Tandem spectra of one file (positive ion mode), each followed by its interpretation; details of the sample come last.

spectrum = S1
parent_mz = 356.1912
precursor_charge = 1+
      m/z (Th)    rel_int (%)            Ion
       58.8937            4.6
       59.0494            5.1       C3H7O+
       73.0291          100.0      C3H5O2+
       74.8901            4.8
       89.0603           30.2      C4H9O2+
      106.0160            5.2
      133.0860           11.7     C6H13O3+
      283.1757           16.3 C12H27O7+ (loss of C2H3NO2)
      311.1700           14.2 C13H27O8+ (loss of CH3NO)
      356.1927           23.0    precursor
-> C14H30NO9+; most likely C14H26O9 as [M+NH4]+. No structure assigned. Confidence 0.80. It comes off at 5.3 min.
Ranked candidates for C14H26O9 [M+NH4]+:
  O=C(O)CCOCCOCCOCCOCCOCCC(=O)O, p=0.19
  O=COCCOCCOCCOCCOCCOCCOC=O (in silico), p=0.14
  not listed, p=0.67

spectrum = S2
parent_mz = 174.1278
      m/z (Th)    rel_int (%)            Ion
       68.8877            4.8
       78.9428            2.3
       92.9006            3.5
      106.0656            2.4 C7H8N+ (loss of C5H8)
      118.0652           10.4 C8H8N+ (loss of C4H8)
      132.0810           19.8 C9H10N+ (loss of C3H6)
      144.0798            3.0
      145.0887            4.7    C10H11N+•
      146.0612            2.8
      148.9783            3.2
      151.9373            3.0
      159.1041            4.5    C11H13N+•
      171.0848            2.6
      174.1275          100.0    precursor
-> [M+H]+ of C12H15N, probably 2,2,4-Trimethyl-1,2-dihydroquinoline, CC1=CC(C)(C)Nc2ccccc21. This scan alone may not settle the call. Confidence 0.71. It comes off at 4.5 min.
Ranked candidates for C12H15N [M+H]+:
  2,2,4-Trimethyl-1,2-dihydroquinoline, CC1=CC(C)(C)Nc2ccccc21, p=0.71
  not listed, p=0.29

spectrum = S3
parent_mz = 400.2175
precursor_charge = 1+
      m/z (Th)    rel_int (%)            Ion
       58.9563            6.3
       67.9040           12.9
       67.9077           15.9
       73.0292          100.0      C3H5O2+
       78.9128            6.2
       89.0603           24.5      C4H9O2+
      103.9853            5.5
      232.7433            7.1
      261.0352            7.1
      400.2166           23.9    precursor
-> [M+NH4]+ of C16H30O10; best candidate, uncertain: O=C(O)CCOCCOCCOCCOCCOCCOCCC(=O)O. Confidence 0.59. It comes off at 5.4 min.
Ranked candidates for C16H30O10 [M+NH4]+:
  O=C(O)CCOCCOCCOCCOCCOCCOCCC(=O)O, p=0.59
  not listed, p=0.41

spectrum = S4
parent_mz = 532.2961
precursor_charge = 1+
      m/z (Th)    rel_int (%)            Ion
       69.0203            3.8
       73.0291          100.0      C3H5O2+
       89.0604           12.3      C4H9O2+
      133.0858            3.5
      532.2968           30.6    precursor
-> C22H46NO13+; most likely C22H42O13 as [M+NH4]+. No structure assigned. This scan alone may not settle the call. Confidence 0.72. It comes off at 5.5 min.
Ranked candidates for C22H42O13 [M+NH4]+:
  O=C(O)CCOCCOCCOCCOCCOCCOCCOCCOCCOCCC(=O)O, p=0.39
  not listed, p=0.61

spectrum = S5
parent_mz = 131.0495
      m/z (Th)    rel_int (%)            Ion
       50.9111            4.6
       71.9301           10.9
       75.0270            9.8
       76.0014            5.0
       93.0372           57.4
       97.0087            7.8
      103.0548          100.0 C8H7+ (loss of CO)
      117.8470            5.2
      125.9615            6.3
      131.0522           17.6
-> Ion formula C9H7O+; adduct and structure open. This scan alone may not settle the call. Confidence 0.95. It comes off at 3.5 min.
Ranked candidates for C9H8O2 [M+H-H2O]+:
  Cinnamic acid, O=C(O)C=Cc1ccccc1, p=0.44
  not listed, p=0.56

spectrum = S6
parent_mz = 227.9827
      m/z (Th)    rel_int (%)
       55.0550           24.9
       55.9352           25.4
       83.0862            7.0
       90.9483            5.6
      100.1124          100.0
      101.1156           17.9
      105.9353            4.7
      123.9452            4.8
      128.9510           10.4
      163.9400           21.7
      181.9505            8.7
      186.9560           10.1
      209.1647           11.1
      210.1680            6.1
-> No formula scored well. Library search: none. It comes off at 4.8 min.

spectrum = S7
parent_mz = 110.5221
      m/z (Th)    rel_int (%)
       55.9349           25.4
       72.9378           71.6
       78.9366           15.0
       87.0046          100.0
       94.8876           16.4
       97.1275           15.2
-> Likely inorganic or metal-containing ion. Confidence 0.80. It comes off at 5.0 min.

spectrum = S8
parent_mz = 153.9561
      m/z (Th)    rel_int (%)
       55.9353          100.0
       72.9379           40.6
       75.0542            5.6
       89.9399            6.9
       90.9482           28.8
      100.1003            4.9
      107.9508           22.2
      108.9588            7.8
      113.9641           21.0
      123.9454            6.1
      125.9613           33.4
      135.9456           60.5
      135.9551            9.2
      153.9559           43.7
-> Likely inorganic or metal-containing ion. Confidence 0.80. It comes off at 3.5 min.

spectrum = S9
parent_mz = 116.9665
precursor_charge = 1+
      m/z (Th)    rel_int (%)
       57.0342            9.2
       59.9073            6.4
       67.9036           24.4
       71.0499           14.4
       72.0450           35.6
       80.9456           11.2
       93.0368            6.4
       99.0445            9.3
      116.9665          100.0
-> Precursor loses 2 H2O to 80.9456. No formula scored well. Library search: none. It comes off at 4.0 min.

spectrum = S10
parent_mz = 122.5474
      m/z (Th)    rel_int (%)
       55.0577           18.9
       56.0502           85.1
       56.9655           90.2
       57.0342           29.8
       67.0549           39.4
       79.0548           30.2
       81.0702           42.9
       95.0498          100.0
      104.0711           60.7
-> No formula scored well. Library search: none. It comes off at 4.4 min.

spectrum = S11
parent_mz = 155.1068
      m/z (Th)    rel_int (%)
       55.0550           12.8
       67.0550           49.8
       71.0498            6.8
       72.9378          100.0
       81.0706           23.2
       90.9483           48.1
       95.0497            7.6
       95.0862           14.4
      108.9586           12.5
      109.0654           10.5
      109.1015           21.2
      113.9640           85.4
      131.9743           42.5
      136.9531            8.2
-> C9H15O2+; most likely C9H14O2 as [M+H]+. No structure assigned. Some main peaks are unassigned, so the spectrum may be mixed. It comes off at 3.9 min.

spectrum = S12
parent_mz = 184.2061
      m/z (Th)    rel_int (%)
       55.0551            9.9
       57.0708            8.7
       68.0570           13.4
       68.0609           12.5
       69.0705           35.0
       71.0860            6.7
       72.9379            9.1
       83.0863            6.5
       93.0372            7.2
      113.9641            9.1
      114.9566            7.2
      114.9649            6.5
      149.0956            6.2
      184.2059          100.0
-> C12H26N+; most likely C12H25N as [M+H]+. No structure assigned. It comes off at 5.4 min.

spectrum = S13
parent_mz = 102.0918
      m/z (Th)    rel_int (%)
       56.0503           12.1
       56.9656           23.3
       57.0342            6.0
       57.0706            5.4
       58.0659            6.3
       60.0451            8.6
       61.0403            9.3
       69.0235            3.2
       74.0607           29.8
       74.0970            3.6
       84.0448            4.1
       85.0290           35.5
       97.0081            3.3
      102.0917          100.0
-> Best ion formula, uncertain: C5H12NO+. It comes off at 4.9 min.

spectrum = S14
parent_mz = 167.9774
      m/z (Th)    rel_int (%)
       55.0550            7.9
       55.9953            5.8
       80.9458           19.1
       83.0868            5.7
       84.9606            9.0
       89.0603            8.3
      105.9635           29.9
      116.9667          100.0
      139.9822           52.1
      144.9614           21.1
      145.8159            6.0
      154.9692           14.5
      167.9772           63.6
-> Likely inorganic or metal-containing ion. Confidence 0.80. It comes off at 3.7 min.

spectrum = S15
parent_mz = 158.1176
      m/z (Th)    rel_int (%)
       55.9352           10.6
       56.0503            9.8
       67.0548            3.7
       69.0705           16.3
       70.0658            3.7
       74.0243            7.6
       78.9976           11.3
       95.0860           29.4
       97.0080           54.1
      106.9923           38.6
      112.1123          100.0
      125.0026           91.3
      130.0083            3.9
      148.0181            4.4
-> Ion formula C8H16NO2+; adduct and structure open. It comes off at 4.7 min.

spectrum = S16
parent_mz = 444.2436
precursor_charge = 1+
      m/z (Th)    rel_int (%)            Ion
       51.0482            3.0
       73.0291          100.0      C3H5O2+
       76.1076            3.5
       89.0601           16.5      C4H9O2+
      133.0858            5.4     C6H13O3+
      151.1550            3.6
      174.0879            3.2
      203.9451            3.4
      294.7110            3.2
      399.2257            3.8
      444.2437           43.6    precursor
-> C18H38NO11+; most likely C18H34O11 as [M+NH4]+. No structure assigned. Confidence 0.79. It comes off at 5.4 min.
Ranked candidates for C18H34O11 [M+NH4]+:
  O=C(O)CCOCCOCCOCCOCCOCCOCCOCCC(=O)O, p=0.15
  O=COCCOCCOCCOCCOCCOCCOCCOCCOC=O (in silico), p=0.14
  not listed, p=0.71

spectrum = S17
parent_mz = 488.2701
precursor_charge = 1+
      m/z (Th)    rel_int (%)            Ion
       73.0291          100.0      C3H5O2+
       87.0442            3.4
       89.0601           17.8      C4H9O2+
      133.0862            4.2     C6H13O3+
      448.1666            3.4
      488.2679           29.2    precursor
-> Best ion formula, uncertain: C20H42NO12+. Confidence 0.59. It comes off at 5.5 min.
Ranked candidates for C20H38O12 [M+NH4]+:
  O=COCCOCCOCCOCCOCCOCCOCCOCCOCCOC=O (in silico), p=0.12
  O=C(O)CCOCCOCCOCCOCCOCCOCCOCCOCCC(=O)O, p=0.07
  not listed, p=0.81

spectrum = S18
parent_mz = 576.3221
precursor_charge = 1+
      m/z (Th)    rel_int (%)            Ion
       73.0291          100.0      C3H5O2+
       89.0600           12.2      C4H9O2+
       93.0079            4.8
      438.1606            6.4
      464.3817            6.0
      495.7715            6.0
      545.7032            4.9
      576.3199           27.7    precursor
-> [M+NH4]+ of C24H46O14; best candidate, uncertain: O=C(O)CCOCCOCCOCCOCCOCCOCCOCCOCCOCCOCCC(=O)O. Confidence 0.63. It comes off at 5.5 min.
Ranked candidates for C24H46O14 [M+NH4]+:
  O=C(O)CCOCCOCCOCCOCCOCCOCCOCCOCCOCCOCCC(=O)O, p=0.63
  not listed, p=0.37

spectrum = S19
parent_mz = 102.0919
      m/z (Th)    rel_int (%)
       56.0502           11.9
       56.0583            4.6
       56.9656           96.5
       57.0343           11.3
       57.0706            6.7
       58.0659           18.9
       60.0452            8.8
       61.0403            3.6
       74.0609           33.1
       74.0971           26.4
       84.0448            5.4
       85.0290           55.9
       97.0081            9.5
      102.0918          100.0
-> Best ion formula, uncertain: C5H12NO+. It comes off at 4.2 min.

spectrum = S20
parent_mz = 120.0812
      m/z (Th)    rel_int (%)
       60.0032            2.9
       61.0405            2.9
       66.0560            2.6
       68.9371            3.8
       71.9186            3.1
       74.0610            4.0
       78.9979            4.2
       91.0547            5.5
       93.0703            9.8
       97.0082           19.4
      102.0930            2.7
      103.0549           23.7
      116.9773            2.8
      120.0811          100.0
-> Ion formula C8H10N+; adduct and structure open. It comes off at 3.5 min.

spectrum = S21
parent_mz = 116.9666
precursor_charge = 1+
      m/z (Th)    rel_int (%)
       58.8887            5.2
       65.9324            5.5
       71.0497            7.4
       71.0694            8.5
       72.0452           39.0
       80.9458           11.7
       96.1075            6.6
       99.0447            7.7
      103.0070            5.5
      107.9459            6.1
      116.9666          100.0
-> Precursor loses 2 H2O to 80.9458. No formula scored well. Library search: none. It comes off at 3.5 min.

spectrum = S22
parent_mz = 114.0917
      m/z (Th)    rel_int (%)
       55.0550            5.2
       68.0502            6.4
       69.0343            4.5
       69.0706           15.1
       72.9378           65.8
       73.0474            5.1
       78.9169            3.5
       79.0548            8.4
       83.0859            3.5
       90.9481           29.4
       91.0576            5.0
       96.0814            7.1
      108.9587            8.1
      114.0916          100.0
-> C6H12NO+; most likely C6H11NO as [M+H]+. No structure assigned. It comes off at 4.3 min.

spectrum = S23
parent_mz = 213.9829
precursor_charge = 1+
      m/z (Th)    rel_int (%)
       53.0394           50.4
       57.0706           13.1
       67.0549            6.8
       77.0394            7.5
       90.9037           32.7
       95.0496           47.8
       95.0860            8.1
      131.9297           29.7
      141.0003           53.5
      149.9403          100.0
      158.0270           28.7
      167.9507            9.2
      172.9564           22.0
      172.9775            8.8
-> No formula scored well. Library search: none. It comes off at 5.6 min.

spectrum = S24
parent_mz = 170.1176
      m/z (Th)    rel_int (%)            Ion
       55.0550           71.6        C4H7+
       55.9352           32.7
       83.0861           51.2 C6H11+ (loss of C3H5NO2)
       92.0500           25.6 C6H6N+ (loss of C3H10O2)
       93.0576           26.7      C6H7N+•
       97.0079           57.4
       97.1016           49.3 C7H13+ (loss of C2H3NO2)
      107.0858           40.0 C8H11+ (loss of CH5NO2)
      125.0962           46.0 C8H13O+ (loss of CH3NO)
      128.9509          100.0
      130.0079           33.2
      146.9612           67.1
      148.0184           49.2
      170.1179           28.0    precursor
-> Best ion formula, uncertain: C9H16NO2+. Confidence 0.54. It comes off at 5.1 min.
Ranked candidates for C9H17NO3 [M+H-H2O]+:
  9-amino-9-oxononanoic acid, NC(=O)CCCCCCCC(=O)O, p=0.11
  not listed, p=0.89

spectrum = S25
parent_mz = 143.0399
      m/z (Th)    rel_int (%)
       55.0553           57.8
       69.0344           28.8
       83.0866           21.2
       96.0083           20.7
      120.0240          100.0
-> No formula scored well. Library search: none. It comes off at 4.1 min.

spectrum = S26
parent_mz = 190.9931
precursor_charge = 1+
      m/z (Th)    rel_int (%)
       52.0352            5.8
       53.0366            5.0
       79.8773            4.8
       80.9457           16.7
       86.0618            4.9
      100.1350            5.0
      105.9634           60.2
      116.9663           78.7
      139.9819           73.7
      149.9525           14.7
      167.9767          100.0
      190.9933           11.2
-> Likely inorganic or metal-containing ion. Confidence 0.80. It comes off at 5.4 min.

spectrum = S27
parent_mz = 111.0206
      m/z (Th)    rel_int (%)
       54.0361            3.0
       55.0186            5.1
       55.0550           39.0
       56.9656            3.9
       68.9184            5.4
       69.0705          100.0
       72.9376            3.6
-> No formula scored well. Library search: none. It comes off at 5.0 min.

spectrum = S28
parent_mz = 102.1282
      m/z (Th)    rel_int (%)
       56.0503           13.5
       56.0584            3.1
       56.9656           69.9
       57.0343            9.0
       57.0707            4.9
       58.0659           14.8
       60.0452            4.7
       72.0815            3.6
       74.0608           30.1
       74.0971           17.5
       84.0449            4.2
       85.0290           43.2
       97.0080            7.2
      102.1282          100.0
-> C6H16N+; most likely C6H15N as [M+H]+. No structure assigned. It comes off at 4.2 min.

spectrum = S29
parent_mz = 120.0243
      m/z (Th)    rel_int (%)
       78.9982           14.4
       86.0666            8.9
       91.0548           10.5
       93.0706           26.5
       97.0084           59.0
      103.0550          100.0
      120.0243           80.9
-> No formula scored well. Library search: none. It comes off at 3.7 min.

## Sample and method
MS platform: Q Exactive
Study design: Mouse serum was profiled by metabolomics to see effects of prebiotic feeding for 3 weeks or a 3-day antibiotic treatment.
Sample: run type: pooled QC
Dataset: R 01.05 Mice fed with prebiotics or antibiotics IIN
Tags: Mice serum, antibiotics, prebiotics
